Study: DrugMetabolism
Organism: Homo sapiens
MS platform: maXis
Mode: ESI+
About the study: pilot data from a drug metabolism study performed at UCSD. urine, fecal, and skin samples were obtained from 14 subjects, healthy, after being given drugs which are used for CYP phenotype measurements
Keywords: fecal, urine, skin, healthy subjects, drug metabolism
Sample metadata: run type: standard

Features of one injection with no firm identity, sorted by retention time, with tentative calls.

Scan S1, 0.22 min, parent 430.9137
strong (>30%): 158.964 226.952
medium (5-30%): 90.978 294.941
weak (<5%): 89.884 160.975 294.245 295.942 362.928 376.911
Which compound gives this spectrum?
Reads as inorganic or metal-containing ion. (p = 0.80)

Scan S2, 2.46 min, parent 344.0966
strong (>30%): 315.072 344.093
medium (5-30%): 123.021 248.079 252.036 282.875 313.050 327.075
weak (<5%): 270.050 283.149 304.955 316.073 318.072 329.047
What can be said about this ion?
Tentative composition C18H16ClFN3O+. A better scan would help confirm this.

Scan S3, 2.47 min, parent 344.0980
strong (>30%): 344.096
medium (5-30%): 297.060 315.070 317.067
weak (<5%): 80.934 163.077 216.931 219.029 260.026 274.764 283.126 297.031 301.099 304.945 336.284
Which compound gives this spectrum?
Tentative composition C18H16ClFN3O+. A better scan would help confirm this. (p = 0.69).
Possible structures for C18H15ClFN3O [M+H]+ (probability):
- Cc1ncc(CN)n1-c1ccc(Cl)cc1C(=O)c1ccccc1F: 0.25
- something else: 0.75
Peak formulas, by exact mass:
- 260.026 C14H8ClFNO+ loss of C4H8N2
- 283.126 C17H16FN2O+ loss of CClN
- 297.060 C17H11ClFN2+ loss of CH5NO
- 315.070 C17H13ClFN2O+ loss of CH3N
- 344.096 C18H16ClFN3O+ (precursor)

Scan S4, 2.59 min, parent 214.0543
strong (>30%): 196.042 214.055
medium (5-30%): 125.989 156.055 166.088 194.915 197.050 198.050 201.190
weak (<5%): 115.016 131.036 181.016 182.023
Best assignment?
Neutral losses: H2O to 196.042. Candidate ion formulas, none certain: C9H12NO3S+ 0.21.

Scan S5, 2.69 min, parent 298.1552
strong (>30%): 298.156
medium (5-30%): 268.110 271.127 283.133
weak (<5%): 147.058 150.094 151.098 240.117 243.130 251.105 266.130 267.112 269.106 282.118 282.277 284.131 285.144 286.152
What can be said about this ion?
C17H20N3O2+; most likely C17H19N3O2 as [M+H]+. No structure assigned. A better scan would help confirm this. (p = 0.75).
Peak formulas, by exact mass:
- 266.130 C16H16N3O+ loss of CH4O
- 267.112 C16H15N2O2+ loss of CH5N
- 268.110 C15H14N3O2+ loss of C2H6
- 298.156 C17H20N3O2+ (precursor)

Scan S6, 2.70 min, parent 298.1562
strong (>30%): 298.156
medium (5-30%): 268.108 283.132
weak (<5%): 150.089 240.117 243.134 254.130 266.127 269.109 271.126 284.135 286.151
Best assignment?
Tentative composition C17H20N3O2+. A better scan would help confirm this. (p = 0.71).
Peak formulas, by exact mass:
- 150.089 C9H12NO+
- 254.130 C15H16N3O+ loss of C2H4O
- 266.127 C16H16N3O+ loss of CH4O
- 268.108 C15H14N3O2+ loss of C2H6
- 298.156 C17H20N3O2+ (precursor)

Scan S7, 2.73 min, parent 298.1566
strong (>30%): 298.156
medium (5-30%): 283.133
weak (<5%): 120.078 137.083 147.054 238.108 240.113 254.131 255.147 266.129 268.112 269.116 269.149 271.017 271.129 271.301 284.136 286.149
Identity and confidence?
C17H20N3O2+; most likely C17H19N3O2 as [M+H]+. No structure assigned. A better scan would help confirm this. (p = 0.70).
Peak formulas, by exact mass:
- 147.054 C8H7N2O+
- 240.113 C14H14N3O+ loss of C3H6O
- 255.147 C16H19N2O+ loss of HNCO
- 266.129 C16H16N3O+ loss of CH4O
- 298.156 C17H20N3O2+ (precursor)

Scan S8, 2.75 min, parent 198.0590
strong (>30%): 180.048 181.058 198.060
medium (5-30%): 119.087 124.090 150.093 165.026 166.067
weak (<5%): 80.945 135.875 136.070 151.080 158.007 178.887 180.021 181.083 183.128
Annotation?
C9H12NO2S+; most likely C9H11NO2S as [M+H]+. No structure assigned. A better scan would help confirm this. (p = 0.76).
Peak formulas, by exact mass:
- 119.087 C9H11+ loss of HNO2S
- 180.048 C9H10NOS+ loss of H2O
- 198.060 C9H12NO2S+ (precursor)

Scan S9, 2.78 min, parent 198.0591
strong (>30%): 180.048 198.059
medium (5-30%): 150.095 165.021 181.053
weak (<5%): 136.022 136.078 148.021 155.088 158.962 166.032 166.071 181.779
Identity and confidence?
C9H12NO2S+; most likely C9H11NO2S as [M+H]+. No structure assigned. (p = 0.84).
Peak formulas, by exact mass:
- 136.022 C7H6NS+ loss of C2H6O2
- 180.048 C9H10NOS+ loss of H2O
- 198.059 C9H12NO2S+ (precursor)

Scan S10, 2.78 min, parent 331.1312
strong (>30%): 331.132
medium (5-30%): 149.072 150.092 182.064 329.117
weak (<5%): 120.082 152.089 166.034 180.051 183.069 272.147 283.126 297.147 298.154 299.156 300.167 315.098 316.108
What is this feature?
Candidate ion formulas, none certain: C14H23N2O5S+ 0.09.

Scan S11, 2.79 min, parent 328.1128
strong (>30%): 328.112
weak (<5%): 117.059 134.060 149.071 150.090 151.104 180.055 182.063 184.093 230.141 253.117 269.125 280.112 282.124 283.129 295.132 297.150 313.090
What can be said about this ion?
Tentative composition C17H18N3O2S+. A better scan would help confirm this.

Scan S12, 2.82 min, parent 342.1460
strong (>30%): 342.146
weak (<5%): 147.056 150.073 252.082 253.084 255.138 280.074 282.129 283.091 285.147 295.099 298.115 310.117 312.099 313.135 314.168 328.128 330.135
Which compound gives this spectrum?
Neutral losses: CH4O to 310.117.

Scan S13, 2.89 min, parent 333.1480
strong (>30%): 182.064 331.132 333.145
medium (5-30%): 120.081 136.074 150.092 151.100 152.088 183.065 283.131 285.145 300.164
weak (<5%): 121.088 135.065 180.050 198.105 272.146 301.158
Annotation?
Neutral losses: CH4S to 285.145. Low-mass fragments fit 120.081 C8H10N+.

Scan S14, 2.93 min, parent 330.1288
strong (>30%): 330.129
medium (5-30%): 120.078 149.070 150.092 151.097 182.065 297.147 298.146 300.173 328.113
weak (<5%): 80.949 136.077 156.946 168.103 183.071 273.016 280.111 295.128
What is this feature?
[M+H]+ of C17H19N3O2S, probably Ufiprazole, COc1ccc2nc(SCc3ncc(C)c(OC)c3C)[nH]c2c1.

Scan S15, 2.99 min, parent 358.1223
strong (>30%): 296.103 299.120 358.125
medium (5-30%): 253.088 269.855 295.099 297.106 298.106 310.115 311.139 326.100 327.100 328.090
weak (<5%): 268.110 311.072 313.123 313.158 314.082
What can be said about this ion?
Candidate ion formulas, none certain: C18H20N3O3S+ 0.57. If right, neutral C18H19N3O3S, [M+H]+. Assuming C18H20N3O3S+: main product ions: 314.082 C17H16NO3S+, 311.139 C18H19N2O3+, 310.115 C17H16N3O3+, 299.120 C17H19N2OS+, 253.088 C13H17O3S+.

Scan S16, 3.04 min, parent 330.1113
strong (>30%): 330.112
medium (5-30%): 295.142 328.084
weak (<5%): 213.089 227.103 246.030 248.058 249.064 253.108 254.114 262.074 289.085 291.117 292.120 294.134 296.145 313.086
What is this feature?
C16H17ClN5O+; most likely C16H16ClN5O as [M+H]+. No structure assigned.

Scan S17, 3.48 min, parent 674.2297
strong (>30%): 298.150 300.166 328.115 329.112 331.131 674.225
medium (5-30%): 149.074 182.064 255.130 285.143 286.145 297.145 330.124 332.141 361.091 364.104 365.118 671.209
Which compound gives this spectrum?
Candidate ion formulas, none certain: C29H40NO17+ 0.35.

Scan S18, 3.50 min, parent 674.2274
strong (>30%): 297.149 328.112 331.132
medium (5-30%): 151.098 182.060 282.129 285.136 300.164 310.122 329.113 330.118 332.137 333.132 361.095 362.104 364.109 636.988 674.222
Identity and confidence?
Candidate ion formulas, none certain: C29H40NO17+ 0.31.

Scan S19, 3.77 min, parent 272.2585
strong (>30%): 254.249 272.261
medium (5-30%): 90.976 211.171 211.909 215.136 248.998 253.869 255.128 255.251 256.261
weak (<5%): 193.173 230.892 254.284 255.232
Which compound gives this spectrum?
Candidate ion formulas, none certain: C16H34NO2+ 0.83. If right, neutral C16H33NO2, [M+H]+. Assuming C16H34NO2+: peaks explained: 255.232 C16H31O2+, 254.249 C16H32NO+.

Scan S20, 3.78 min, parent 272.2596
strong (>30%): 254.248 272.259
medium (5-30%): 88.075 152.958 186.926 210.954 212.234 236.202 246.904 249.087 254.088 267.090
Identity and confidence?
Tentative composition C16H34NO2+.

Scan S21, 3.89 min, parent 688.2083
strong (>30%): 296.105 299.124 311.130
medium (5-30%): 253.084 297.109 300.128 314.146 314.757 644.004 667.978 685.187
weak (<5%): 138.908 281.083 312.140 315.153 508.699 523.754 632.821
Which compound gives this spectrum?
Candidate ion formulas, none certain: C29H38NO18+ 0.32.

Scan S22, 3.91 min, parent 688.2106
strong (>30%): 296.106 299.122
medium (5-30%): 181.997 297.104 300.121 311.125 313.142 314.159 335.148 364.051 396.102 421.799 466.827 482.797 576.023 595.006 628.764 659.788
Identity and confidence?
Candidate ion formulas, none certain: C29H38NO18+ 0.19.

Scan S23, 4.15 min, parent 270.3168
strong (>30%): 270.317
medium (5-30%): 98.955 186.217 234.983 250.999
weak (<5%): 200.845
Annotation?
Composition C18H40N+; not identified further. A better scan would help confirm this.

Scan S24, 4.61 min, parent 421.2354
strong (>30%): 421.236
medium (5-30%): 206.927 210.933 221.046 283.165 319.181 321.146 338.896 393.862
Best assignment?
Tentative composition C18H39NaO7P+. A better scan would help confirm this.

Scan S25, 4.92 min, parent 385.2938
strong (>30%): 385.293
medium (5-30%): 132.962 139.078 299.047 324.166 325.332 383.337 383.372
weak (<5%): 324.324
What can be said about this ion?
Composition C20H42NaO5+; not identified further. This ion alone may not settle the call.
